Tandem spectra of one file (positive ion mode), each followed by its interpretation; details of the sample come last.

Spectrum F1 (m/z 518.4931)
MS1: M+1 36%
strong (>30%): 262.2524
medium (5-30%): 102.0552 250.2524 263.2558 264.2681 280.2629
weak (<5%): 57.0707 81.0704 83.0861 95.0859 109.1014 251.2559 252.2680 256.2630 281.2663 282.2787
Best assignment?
The ion is C34H64NO2+. Observed at 1053 s. Collision energy 30.

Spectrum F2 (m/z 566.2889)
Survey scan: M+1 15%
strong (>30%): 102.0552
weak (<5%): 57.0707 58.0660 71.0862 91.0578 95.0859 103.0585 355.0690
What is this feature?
Candidate ion formulas, none certain: C28H44N3O7S+, score 0.30. Low-mass fragments fit 102.0552 C4H8NO2+. Observed at 1049 s. Collision energy 30.

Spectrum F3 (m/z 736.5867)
strong (>30%): 184.0731 [C5H15NO4P+]
medium (5-30%): 86.0969 [C5H12N+] 185.0765 186.0773
Identity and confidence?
A weak lead: PC O-32:0;O, C40H82NO8P, [M+H]+. The spectrum may be mixed. Observed at 1050 s. Collision energy 30.

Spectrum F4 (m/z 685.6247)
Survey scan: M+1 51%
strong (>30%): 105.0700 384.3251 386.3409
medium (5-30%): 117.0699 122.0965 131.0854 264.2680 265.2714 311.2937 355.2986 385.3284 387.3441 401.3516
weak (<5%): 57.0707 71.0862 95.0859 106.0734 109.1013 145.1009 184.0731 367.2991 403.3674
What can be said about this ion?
Candidate ion formulas, none certain: C42H86O4P+, score 0.22. Low-mass fragments fit 131.0854 C10H11+, 122.0965 C8H12N+, 117.0699 C9H9+, 105.0700 C8H9+. Observed at 1047 s. Collision energy 30.

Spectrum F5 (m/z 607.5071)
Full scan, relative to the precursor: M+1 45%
strong (>30%): 55.0551 [C4H7+] 57.0707 [C4H9+] 67.0550 [C5H7+] 69.0706 [C5H9+] 71.0862 [C5H11+] 79.0548 [C6H7+] 81.0704 [C6H9+] 83.0860 [C6H11+] 93.0703 [C7H9+] 95.0859 [C7H11+] 97.0651 [C6H9O+] 97.1015 [C7H13+] 109.1013 [C8H13+] 121.1012 [C9H13+]
medium (5-30%): 69.0342 [C4H5O+] 85.1017 [C6H13+] 89.0601 96.0893 107.0857 [C8H11+] 111.1170 [C8H15+] 135.1167 [C10H15+] 495.2649
Which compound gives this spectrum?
Best ion formula, uncertain: C41H67O3+. Observed at 1047 s. Collision energy 30.

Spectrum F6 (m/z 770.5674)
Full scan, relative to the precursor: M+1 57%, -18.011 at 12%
strong (>30%): 184.0731 [C5H15NO4P+]
medium (5-30%): 84.0813 [C5H10N+] 86.0969 [C5H12N+] 123.1168 166.1588 [C11H20N+] 185.0765 368.3515
weak (<5%): 102.0916 120.0575 186.0773 311.2936 369.3549 733.6076
Annotation?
Best ion formula, uncertain: C43H81NO8P+. Class: Glycerophospholipids. Observed at 1053 s. Collision energy 30.

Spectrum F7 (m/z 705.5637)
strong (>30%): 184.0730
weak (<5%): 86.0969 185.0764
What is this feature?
Probably PC O-31:1, C39H78NO7P, as [M+H]+. The selected precursor is its M+1 isotope peak. The spectrum may be mixed. Observed at 1052 s. Collision energy 30.

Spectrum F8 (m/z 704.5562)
strong (>30%): 184.0730 [C5H15NO4P+]
weak (<5%): 86.0969 [C5H12N+] 185.0763
Annotation?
Probably PC O-31:1, C39H78NO7P, as [M+H]+. The spectrum may be mixed. Observed at 1051 s. Collision energy 30.

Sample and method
Source: Cricetulus griseus
Acquired on: Thermo Q Exactive Orbitrap
Study design: Lipidomics of Golgi membrane from Chinese hamster ovary cells to detect short acyl chain phosphatidylcholines. The finding suggests how short phosphatidic acid and diacylglycerol could be generated for COPI vesicle fission. Only one run is present, so there is no comparison.
Material: Golgi membrane from CHO cells
Extract: acidified chloroform/methanol (1:2)
This injection: Golgi membrane sample; chromatography: Reversed phase; ACQUITY BEH C8 column (2.1 × 100 mm, 1.7 µm)
Dataset: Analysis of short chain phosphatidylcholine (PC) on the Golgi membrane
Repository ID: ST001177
